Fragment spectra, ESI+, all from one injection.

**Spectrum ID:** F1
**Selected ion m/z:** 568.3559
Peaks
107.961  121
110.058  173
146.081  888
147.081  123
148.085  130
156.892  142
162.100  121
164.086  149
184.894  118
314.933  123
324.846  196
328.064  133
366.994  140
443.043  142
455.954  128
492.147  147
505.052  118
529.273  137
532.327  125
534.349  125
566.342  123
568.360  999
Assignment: Losses from the precursor: 2 H2O to 532.327. By mass alone: 146.081 C6H12NO3+. It comes off at 564 s.

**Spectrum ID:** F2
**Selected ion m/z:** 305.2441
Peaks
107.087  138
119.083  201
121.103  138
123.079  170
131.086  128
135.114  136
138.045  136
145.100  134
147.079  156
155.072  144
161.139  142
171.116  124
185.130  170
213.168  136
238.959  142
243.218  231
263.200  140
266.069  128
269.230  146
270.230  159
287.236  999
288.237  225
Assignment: Candidate ion formulas, none certain: C15H33N2O4+, score 0.79. Top candidate: [M+H]+ of C15H32N2O4. If C15H33N2O4+: main product ions: 287.236 C15H31N2O3+, 147.079 C10H11O+, 145.100 C11H13+, 135.114 C5H15N2O2+, 131.086 C10H11+, 123.079 C8H11O+, 121.103 C9H13+, 107.087 C8H11+. It comes off at 602 s.

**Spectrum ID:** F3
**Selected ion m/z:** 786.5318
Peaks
122.097  653 "C8H12N+"
123.088  106
124.088  269
135.004  127
158.966  100
184.074  999
226.952  188
243.946  110 "C3H3NO10P+"
250.183  102
318.887  106
362.919  133
419.765  142
441.265  104
511.401  106 "C30H55O6+"
530.919  98
579.897  136
600.500  100 "C38H66NO4+ (loss of C4H11O6P)"
608.386  100 "C30H59NO9P+ (loss of C12H18O)"
650.457  108
651.503  98
664.460  110
786.531  267 "C42H77NO10P+ (precursor)"
Assignment: Best ion formula, uncertain: C42H77NO10P+. It comes off at 812 s.

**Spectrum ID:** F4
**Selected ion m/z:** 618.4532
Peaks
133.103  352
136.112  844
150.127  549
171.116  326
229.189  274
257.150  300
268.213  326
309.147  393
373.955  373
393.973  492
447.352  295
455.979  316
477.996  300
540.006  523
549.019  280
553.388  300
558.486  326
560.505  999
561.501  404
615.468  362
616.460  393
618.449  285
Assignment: Best ion formula, uncertain: C33H65NO7P+. This ion alone may not settle the call. It comes off at 828 s.

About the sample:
Organism or sample type: Fusobacterium nucleatum
Instrument: maXis
Preparation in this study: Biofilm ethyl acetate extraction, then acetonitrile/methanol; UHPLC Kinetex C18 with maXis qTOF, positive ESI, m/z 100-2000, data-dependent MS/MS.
Material: biofilm extract
Study: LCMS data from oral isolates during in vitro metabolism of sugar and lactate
